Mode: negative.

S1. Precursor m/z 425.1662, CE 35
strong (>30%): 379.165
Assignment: Ion formula probably C17H29O12-. A better scan would help confirm this. RT 2191 s.

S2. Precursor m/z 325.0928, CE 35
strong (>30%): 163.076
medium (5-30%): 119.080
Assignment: Ion formula probably C15H17O8-. RT 2199 s.
Peak formulas, by exact mass: 163.076 C10H11O2-

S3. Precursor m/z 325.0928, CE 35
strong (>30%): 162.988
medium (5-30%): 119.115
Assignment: Ion formula probably C15H17O8-. A better scan would help confirm this. RT 2201 s.
Peak formulas, by exact mass: 162.988 C4H3O7-

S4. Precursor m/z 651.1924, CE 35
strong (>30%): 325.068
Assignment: Ion formula probably C30H35O16-. A better scan would help confirm this. RT 2205 s.

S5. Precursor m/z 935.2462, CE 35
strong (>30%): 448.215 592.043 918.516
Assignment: Ion formula probably C42H47O24-. RT 2210 s.

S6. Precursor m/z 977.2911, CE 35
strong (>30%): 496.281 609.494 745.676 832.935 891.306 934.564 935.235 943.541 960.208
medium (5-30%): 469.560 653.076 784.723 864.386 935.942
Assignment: Ion formula probably C45H53O24-. A better scan would help confirm this. Some main peaks are unassigned, so the spectrum may be mixed. RT 2216 s.

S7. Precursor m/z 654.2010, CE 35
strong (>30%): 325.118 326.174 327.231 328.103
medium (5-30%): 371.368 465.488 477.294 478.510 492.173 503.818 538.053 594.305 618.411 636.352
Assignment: Tentative formulas, best first: C22H41NO19P- (score 0.38, explains 45%). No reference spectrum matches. RT 2228 s.

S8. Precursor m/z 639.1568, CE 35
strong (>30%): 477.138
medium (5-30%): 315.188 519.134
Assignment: Ion formula probably C28H31O17-. A better scan would help confirm this. RT 2229 s.

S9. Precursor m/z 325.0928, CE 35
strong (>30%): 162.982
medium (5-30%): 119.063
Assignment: Ion formula probably C15H17O8-. A better scan would help confirm this. Some main peaks are unassigned, so the spectrum may be mixed. RT 2231 s.

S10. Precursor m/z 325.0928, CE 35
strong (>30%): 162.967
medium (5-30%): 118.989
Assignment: Ion formula probably C15H17O8-. A better scan would help confirm this. Some main peaks are unassigned, so the spectrum may be mixed. RT 2233 s.

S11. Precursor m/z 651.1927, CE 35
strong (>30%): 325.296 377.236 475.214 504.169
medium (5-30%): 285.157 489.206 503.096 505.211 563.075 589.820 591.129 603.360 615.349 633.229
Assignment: Ion formula probably C30H35O16-. A better scan would help confirm this. Some main peaks are unassigned, so the spectrum may be mixed. RT 2235 s.

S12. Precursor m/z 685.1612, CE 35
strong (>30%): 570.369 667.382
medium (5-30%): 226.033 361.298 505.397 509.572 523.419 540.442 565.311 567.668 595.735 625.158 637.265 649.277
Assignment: Ion formula probably C29H33O19-. Some main peaks are unassigned, so the spectrum may be mixed. RT 2236 s.

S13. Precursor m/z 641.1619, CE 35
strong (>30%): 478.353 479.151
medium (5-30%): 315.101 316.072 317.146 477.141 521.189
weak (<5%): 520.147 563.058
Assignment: Ion formula probably C28H31O17-. The selected precursor is its M+2 isotope peak. RT 2239 s.

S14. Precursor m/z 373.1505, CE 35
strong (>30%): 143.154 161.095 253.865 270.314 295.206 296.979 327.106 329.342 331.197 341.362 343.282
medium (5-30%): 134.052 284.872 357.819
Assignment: Ion formula probably C17H25O9-. A better scan would help confirm this. Some main peaks are unassigned, so the spectrum may be mixed. RT 2242 s.

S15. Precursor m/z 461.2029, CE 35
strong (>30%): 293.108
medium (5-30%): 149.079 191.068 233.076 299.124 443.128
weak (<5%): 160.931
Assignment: The ion is C21H33O11-. A better scan would help confirm this. RT 2242 s.

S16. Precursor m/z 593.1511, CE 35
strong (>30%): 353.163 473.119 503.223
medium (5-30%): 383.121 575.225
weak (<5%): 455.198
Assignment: The ion is C27H29O15-. A better scan would help confirm this. Some main peaks are unassigned, so the spectrum may be mixed. RT 2244 s.

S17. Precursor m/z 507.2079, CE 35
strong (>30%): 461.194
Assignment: The ion is C22H35O13-. A better scan would help confirm this. Some main peaks are unassigned, so the spectrum may be mixed. RT 2250 s.

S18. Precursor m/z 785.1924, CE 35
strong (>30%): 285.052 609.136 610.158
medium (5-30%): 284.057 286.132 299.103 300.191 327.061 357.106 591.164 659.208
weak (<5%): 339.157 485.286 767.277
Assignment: Ion formula probably C37H37O19-. A better scan would help confirm this. RT 2250 s.

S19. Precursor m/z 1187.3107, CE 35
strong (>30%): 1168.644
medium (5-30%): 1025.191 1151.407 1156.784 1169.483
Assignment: The ion is C54H59O30-. A better scan would help confirm this. Some main peaks are unassigned, so the spectrum may be mixed. RT 2251 s.

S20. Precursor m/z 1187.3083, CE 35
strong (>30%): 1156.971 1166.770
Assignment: Ion formula probably C54H59O30-. A better scan would help confirm this. Some main peaks are unassigned, so the spectrum may be mixed. RT 2252 s.

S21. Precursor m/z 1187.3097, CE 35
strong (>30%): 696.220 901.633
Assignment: Ion formula probably C54H59O30-. A better scan would help confirm this. RT 2255 s.

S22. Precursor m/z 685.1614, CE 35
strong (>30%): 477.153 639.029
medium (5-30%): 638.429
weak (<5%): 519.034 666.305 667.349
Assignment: Ion formula probably C29H33O19-. A better scan would help confirm this. Some main peaks are unassigned, so the spectrum may be mixed. RT 2264 s.

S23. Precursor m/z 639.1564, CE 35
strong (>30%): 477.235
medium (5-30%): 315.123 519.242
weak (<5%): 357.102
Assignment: Ion formula probably C28H31O17-. A better scan would help confirm this. Some main peaks are unassigned, so the spectrum may be mixed. RT 2264 s.

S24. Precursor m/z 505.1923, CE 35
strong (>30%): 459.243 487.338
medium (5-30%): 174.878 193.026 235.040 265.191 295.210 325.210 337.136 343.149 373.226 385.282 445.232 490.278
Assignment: Ion formula probably C22H33O13-. A better scan would help confirm this. Some main peaks are unassigned, so the spectrum may be mixed. RT 2274 s.

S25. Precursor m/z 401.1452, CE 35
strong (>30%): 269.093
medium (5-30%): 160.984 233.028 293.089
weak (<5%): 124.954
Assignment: The ion is C18H25O10-. A better scan would help confirm this. Some main peaks are unassigned, so the spectrum may be mixed. RT 2275 s.

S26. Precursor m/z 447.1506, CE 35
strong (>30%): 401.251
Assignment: The ion is C19H27O12-. Another ion of the same compound would help confirm this. Some main peaks are unassigned, so the spectrum may be mixed. RT 2276 s.

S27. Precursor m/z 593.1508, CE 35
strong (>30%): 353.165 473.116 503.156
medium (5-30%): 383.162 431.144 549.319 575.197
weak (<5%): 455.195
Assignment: Ion formula probably C27H29O15-. A better scan would help confirm this. Some main peaks are unassigned, so the spectrum may be mixed. RT 2276 s.

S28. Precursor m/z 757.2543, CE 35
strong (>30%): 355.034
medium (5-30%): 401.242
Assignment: Ion formula probably C34H45O19-. A better scan would help confirm this. RT 2282 s.

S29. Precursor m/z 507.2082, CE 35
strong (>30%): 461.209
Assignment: The ion is C22H35O13-. RT 2286 s.

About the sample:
Listed for the study as a whole: Petroselinum crispum, blank sample
Instrument: LTQ-FT (Thermo Fisher Scientific)
Run details: organism: Petroselinum crispum; tissue: shoot; cultivar: Paramount
Study: LC-MS analysis of parsley
